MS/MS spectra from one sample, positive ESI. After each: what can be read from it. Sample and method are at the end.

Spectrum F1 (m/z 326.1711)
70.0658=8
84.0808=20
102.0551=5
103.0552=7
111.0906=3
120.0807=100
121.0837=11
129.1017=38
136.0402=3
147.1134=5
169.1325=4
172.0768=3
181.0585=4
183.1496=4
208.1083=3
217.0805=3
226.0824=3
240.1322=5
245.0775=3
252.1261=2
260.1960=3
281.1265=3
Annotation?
Ion formula probably C15H24N3O5+. The call may need more than this one scan. (p = 0.70). RT 2.5 min.
Fragment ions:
- 70.0658 = C4H8N+
- 84.0808 = C5H10N+
- 102.0551 = C4H8NO2+
- 103.0552 = C8H7+
- 120.0807 = C8H10N+
- 129.1017 = C6H13N2O+
- 147.1134 = C6H15N2O2+
- 169.1325 = C9H17N2O+
- 183.1496 = C10H19N2O+
- 240.1322 = C11H18N3O3+

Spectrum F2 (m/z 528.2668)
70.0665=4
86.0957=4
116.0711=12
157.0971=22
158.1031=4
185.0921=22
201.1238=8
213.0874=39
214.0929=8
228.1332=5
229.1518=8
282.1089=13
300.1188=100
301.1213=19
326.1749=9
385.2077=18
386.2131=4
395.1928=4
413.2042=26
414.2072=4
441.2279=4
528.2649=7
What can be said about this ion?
Ion C23H38N5O9+, likely [M+H]+ of C23H37N5O9; structure open. (p = 0.80). RT 2.5 min.
Fragment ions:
- 86.0957 = C5H12N+
- 116.0711 = C5H10NO2+
- 157.0971 = C7H13N2O2+
- 185.0921 = C8H13N2O3+
- 201.1238 = C9H17N2O3+
- 213.0874 = C9H13N2O4+
- 228.1332 = C10H18N3O3+
- 282.1089 = C12H16N3O5+
- 300.1188 = C12H18N3O6+
- 326.1749 = C20H24NO3+
- 528.2649 = C23H38N5O9+ precursor

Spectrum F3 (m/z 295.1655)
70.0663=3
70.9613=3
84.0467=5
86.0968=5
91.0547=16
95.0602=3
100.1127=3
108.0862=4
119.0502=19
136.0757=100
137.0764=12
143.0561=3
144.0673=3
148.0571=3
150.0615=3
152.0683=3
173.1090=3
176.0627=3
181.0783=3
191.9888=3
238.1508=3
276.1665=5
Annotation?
Likely H-Tyr-Leu-OH, CC(C)CC(NC(=O)C(N)Cc1ccc(O)cc1)C(=O)O or a close isomer (C15H22N2O4, [M+H]+). Class: Carboxylic acids and derivatives. (p = 0.89). RT 2.5 min.
Fragment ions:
- 86.0968 = C5H12N+
- 91.0547 = C7H7+
- 119.0502 = C8H7O+
- 136.0757 = C8H10NO+
Chance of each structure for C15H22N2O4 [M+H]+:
- 38% H-Tyr-Leu-OH, CC(C)CC(NC(=O)C(N)Cc1ccc(O)cc1)C(=O)O
- 9% H-Tyr-Ile-OH, CCC(C)C(NC(=O)C(N)Cc1ccc(O)cc1)C(=O)O
- 53% something else

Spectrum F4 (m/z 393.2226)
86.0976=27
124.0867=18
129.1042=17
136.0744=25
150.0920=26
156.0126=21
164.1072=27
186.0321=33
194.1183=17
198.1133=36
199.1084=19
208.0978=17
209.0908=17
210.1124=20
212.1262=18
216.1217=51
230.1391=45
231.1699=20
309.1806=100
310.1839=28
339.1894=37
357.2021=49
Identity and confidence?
Neutral losses: 2 H2O to 357.2021, 3 H2O to 339.1894, C6H10O5 to 231.1699. Fragments with one fitting formula: 150.0920 C9H12NO+. Formula: undetermined. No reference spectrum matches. RT 2.5 min.

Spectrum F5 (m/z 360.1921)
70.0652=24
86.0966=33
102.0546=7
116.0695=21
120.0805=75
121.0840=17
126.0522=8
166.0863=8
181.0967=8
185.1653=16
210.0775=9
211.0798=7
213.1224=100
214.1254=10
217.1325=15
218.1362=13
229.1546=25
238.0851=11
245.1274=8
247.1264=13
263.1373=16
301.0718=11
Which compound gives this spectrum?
Ion formula probably C19H26N3O4+. A better scan would help confirm this. (p = 0.69). RT 2.6 min.
Fragment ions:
- 70.0652 = C4H8N+
- 86.0966 = C5H12N+
- 102.0546 = C4H8NO2+
- 116.0695 = C5H10NO2+
- 120.0805 = C8H10N+
- 166.0863 = C9H12NO2+
- 181.0967 = C9H13N2O2+
- 185.1653 = C10H21N2O+
- 213.1224 = C10H17N2O3+
- 217.1325 = C13H17N2O+
- 218.1362 = C10H20NO4+
- 229.1546 = C11H21N2O3+
- 245.1274 = C14H17N2O2+
- 263.1373 = C14H19N2O3+
Chance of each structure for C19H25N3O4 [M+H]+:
- 25% Phe-Pro-Pro, NC(Cc1ccccc1)C(=O)N1CCCC1C(=O)N1CCCC1C(=O)O
- 12% Pro-Phe-Pro, O=C(NC(Cc1ccccc1)C(=O)N1CCCC1C(=O)O)C1CCCN1
- 63% something else

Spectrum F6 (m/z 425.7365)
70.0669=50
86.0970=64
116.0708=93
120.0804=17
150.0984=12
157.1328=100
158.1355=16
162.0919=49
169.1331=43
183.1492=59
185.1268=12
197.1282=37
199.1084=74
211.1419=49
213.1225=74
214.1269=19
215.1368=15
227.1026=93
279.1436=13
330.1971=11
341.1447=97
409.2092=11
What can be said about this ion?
Fragments with one fitting formula: 120.0804 C8H10N+, 116.0708 C5H10NO2+, 86.0970 C5H12N+. Formula: undetermined. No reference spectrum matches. RT 2.6 min.

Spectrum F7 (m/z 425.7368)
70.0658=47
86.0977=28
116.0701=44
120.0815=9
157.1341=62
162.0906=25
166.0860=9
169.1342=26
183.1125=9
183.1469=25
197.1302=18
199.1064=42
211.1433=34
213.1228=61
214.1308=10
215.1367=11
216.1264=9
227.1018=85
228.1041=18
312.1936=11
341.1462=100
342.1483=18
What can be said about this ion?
Fragments with one fitting formula: 169.1342 C9H17N2O+, 157.1341 C8H17N2O+, 120.0815 C8H10N+, 116.0701 C5H10NO2+, 70.0658 C4H8N+. Formula: undetermined. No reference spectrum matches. RT 2.7 min.

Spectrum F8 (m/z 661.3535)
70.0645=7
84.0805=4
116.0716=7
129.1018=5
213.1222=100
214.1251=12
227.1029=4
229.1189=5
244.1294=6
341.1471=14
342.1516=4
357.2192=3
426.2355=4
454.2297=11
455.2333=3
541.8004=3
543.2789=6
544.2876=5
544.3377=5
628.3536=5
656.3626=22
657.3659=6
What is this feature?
Fragments with one fitting formula: 116.0716 C5H10NO2+, 70.0645 C4H8N+. Formula: undetermined. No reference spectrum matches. RT 2.7 min.

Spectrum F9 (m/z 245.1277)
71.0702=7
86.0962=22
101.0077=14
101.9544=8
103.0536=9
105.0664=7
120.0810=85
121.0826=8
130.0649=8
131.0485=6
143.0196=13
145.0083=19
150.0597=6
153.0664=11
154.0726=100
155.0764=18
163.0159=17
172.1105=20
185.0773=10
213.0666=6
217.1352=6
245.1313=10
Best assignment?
Ion C14H17N2O2+, likely [M+H]+ of C14H16N2O2; structure open. Class: Carboxylic acids and derivatives. (p = 0.89). RT 2.7 min.
Fragment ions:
- 86.0962 = C5H12N+
- 103.0536 = C8H7+
- 105.0664 = C3H9N2O2+
- 120.0810 = C8H10N+
- 130.0649 = C9H8N+
- 131.0485 = C9H7O+
- 153.0664 = C7H9N2O2+
- 172.1105 = C12H14N+
Chance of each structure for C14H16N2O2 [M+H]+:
- 22% cyclo(L-Phe-D-Pro), O=C1NC(Cc2ccccc2)C(=O)N2CCCC12
- 78% something else

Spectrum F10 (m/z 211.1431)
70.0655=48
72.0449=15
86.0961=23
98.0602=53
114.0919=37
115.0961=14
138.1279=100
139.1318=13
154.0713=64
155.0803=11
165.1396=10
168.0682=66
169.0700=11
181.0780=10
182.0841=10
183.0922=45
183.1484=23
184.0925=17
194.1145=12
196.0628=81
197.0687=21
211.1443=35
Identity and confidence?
[M+H]+ of C11H18N2O2; a weak lead is Cyclo(proline-leucine), CC(C)CC1NC(=O)C2CCCN2C1=O or something close to it. RT 2.7 min.

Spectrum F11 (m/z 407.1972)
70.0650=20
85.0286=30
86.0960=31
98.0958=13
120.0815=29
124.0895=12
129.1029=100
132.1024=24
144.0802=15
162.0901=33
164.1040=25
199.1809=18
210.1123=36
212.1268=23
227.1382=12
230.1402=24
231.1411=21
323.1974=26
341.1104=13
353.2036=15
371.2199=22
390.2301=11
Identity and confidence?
Neutral losses: HCl to 371.2199. Fragments with one fitting formula: 144.0802 C10H10N+, 132.1024 C6H14NO2+, 129.1029 C6H13N2O+, 120.0815 C8H10N+, 98.0958 C6H12N+, 86.0960 C5H12N+, 85.0286 C4H5O2+, 70.0650 C4H8N+. Formula candidates: C21H31N2O4S+ (score 0.14, explains 88%). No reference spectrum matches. RT 2.8 min.

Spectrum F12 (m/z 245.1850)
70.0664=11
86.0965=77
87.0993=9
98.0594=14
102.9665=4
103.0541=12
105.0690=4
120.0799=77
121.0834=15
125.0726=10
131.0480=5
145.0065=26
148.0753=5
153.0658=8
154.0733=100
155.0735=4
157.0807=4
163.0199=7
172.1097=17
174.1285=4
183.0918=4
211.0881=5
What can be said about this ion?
Ion C12H25N2O3+, likely [M+H]+ of C12H24N2O3; structure open. Class: Carboxylic acids and derivatives. (p = 0.83). RT 2.9 min.
Fragment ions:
- 86.0965 = C5H12N+
- 98.0594 = C5H8NO+
- 103.0541 = C8H7+
- 105.0690 = C8H9+
- 120.0799 = C8H10N+
- 131.0480 = C9H7O+
- 174.1285 = C12H16N+
Chance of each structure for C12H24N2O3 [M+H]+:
- 7% Leucylleucine, CC(C)CC(N)C(=O)NC(CC(C)C)C(=O)O
- 5% H-Ile-Leu-OH, CCC(C)C(N)C(=O)NC(CC(C)C)C(=O)O
- 4% H-Leu-Ile-OH, CCC(C)C(NC(=O)C(N)CC(C)C)C(=O)O
- 4% Isoleucylisoleucine, CCC(C)C(N)C(=O)NC(C(=O)O)C(C)CC
- 80% something else

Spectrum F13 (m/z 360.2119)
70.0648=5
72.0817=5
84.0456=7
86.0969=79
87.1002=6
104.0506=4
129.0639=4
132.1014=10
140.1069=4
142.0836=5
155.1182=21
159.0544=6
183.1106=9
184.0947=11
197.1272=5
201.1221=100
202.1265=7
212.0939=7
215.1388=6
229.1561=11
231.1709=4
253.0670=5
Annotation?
[M+H]+ of C16H29N3O6; a weak lead is Asp-Leu-Ile, CCC(C)C(NC(=O)C(CC(C)C)NC(=O)C(N)CC(=O)O)C(=O)O or something close to it. (p = 0.51). RT 2.9 min.
Fragment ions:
- 70.0648 = C4H8N+
- 72.0817 = C4H10N+
- 84.0456 = C4H6NO+
- 86.0969 = C5H12N+
- 132.1014 = C6H14NO2+
- 155.1182 = C8H15N2O+
- 159.0544 = C9H7N2O+
- 184.0947 = C9H14NO3+
- 197.1272 = C10H17N2O2+
- 201.1221 = C9H17N2O3+
- 215.1388 = C10H19N2O3+

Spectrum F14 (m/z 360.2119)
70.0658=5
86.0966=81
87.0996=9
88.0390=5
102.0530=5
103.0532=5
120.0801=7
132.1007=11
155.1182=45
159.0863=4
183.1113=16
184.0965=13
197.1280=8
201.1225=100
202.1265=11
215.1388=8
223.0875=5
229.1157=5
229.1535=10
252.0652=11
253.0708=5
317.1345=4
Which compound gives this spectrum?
[M+H]+ of C16H29N3O6; a weak lead is Asp-Leu-Ile, CCC(C)C(NC(=O)C(CC(C)C)NC(=O)C(N)CC(=O)O)C(=O)O or something close to it. (p = 0.51). RT 3.0 min.
Fragment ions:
- 70.0658 = C4H8N+
- 86.0966 = C5H12N+
- 88.0390 = C3H6NO2+
- 103.0532 = C8H7+
- 120.0801 = C8H10N+
- 132.1007 = C6H14NO2+
- 155.1182 = C8H15N2O+
- 183.1113 = C9H15N2O2+
- 184.0965 = C9H14NO3+
- 197.1280 = C10H17N2O2+
- 201.1225 = C9H17N2O3+
- 215.1388 = C10H19N2O3+
- 229.1157 = C10H17N2O4+
- 229.1535 = C11H21N2O3+

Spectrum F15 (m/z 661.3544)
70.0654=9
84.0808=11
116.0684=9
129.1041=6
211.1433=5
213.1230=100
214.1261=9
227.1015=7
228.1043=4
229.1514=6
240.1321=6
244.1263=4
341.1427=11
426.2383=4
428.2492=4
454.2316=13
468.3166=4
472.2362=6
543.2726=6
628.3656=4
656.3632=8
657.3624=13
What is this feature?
Fragments with one fitting formula: 84.0808 C5H10N+, 70.0654 C4H8N+. Formula: undetermined. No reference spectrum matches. RT 3.0 min.

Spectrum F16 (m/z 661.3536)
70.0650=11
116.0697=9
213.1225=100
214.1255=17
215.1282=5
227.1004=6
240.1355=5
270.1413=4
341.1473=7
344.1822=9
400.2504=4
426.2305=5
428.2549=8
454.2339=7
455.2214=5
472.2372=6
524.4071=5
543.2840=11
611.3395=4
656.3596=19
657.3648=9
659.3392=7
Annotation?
Fragments with one fitting formula: 116.0697 C5H10NO2+, 70.0650 C4H8N+. Formula: undetermined. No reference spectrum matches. RT 3.0 min.

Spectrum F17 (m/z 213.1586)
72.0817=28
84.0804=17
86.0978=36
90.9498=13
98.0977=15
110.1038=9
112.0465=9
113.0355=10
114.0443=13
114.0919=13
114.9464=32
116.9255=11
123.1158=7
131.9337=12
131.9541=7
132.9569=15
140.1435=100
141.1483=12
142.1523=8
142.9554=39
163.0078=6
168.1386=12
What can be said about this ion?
Composition C11H21N2O2+; not identified further. RT 3.1 min.

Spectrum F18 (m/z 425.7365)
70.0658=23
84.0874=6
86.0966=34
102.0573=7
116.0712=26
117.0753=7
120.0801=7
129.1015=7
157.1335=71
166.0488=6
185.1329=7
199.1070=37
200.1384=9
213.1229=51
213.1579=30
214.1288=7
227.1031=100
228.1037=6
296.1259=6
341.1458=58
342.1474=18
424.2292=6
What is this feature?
Fragments with one fitting formula: 116.0712 C5H10NO2+, 86.0966 C5H12N+, 70.0658 C4H8N+. Formula: undetermined. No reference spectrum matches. RT 3.1 min.

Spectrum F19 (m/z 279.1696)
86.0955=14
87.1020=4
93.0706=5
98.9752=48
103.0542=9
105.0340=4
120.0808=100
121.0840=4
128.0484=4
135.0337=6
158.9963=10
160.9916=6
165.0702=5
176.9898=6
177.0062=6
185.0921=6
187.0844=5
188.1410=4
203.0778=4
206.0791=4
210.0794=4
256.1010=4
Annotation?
Ion C15H23N2O3+, likely [M+H]+ of C15H22N2O3; structure open. Class: Carboxylic acids and derivatives. (p = 0.81). RT 3.1 min.
Fragment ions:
- 86.0955 = C5H12N+
- 93.0706 = C7H9+
- 103.0542 = C8H7+
- 105.0340 = C7H5O+
- 120.0808 = C8H10N+
- 128.0484 = C9H6N+
- 165.0702 = C13H9+
- 185.0921 = C8H13N2O3+

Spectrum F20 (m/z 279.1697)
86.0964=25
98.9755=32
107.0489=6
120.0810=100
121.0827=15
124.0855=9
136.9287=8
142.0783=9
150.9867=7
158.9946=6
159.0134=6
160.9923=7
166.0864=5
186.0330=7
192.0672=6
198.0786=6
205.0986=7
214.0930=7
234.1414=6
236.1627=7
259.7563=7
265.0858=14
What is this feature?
[M+H]+ of C15H22N2O3; a weak lead is H-Phe-Leu-OH, CC(C)CC(NC(=O)C(N)Cc1ccccc1)C(=O)O or something close to it. Class: Carboxylic acids and derivatives. (p = 0.58). RT 3.1 min.
Fragment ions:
- 86.0964 = C5H12N+
- 107.0489 = C7H7O+
- 120.0810 = C8H10N+
- 166.0864 = C9H12NO2+
- 236.1627 = C14H22NO2+

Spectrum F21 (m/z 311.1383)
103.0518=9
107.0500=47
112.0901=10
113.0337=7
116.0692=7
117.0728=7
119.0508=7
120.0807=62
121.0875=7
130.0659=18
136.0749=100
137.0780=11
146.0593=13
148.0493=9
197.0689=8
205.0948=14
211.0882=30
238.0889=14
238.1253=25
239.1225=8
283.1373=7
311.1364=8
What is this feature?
Ion C18H19N2O3+, likely [M+H]+ of C18H18N2O3; structure open. (p = 0.80). RT 3.1 min.
Fragment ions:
- 107.0500 = C7H7O+
- 113.0337 = C4H5N2O2+
- 116.0692 = C5H10NO2+
- 120.0807 = C8H10N+
- 130.0659 = C9H8N+
- 136.0749 = C8H10NO+
- 146.0593 = C9H8NO+
- 197.0689 = C12H9N2O+
- 205.0948 = C11H13N2O2+
- 311.1364 = C18H19N2O3+ precursor
Chance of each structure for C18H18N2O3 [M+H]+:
- 22% cyclo(L-Tyr-Phe), O=C1NC(Cc2ccc(O)cc2)C(=O)NC1Cc1ccccc1
- 78% something else

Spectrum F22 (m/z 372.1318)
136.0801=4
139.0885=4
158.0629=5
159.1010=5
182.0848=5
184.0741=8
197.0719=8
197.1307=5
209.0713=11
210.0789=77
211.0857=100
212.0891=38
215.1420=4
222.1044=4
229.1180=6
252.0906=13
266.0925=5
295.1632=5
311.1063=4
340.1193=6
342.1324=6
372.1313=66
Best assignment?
Tentatively O=C(Nc1cccc(C(F)(F)F)c1)c1ccccc1NCc1ccncc1 (C20H16F3N3O, [M+H]+). A better scan would help confirm this. (p = 0.62). RT 3.2 min.
Fragment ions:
- 184.0741 = C12H10NO+
- 197.0719 = C12H9N2O+
- 197.1307 = C15H17+
- 209.0713 = C13H9N2O+
- 211.0857 = C13H11N2O+
- 222.1044 = C11H13FN3O+
- 252.0906 = C15H11FN3+
- 372.1313 = C20H17F3N3O+ precursor
Chance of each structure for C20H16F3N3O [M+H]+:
- 62% O=C(Nc1cccc(C(F)(F)F)c1)c1ccccc1NCc1ccncc1
- 38% something else

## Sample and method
Organism or sample type: Pseudomonas aeruginosa
Acquired on: impact
Porcine gastric mucin % w/v: 1
Strain: PAO1
Medium: Cordwell artificial sputum medium
Time: 72 h
Setting: static 24-well plate, 37 C
Data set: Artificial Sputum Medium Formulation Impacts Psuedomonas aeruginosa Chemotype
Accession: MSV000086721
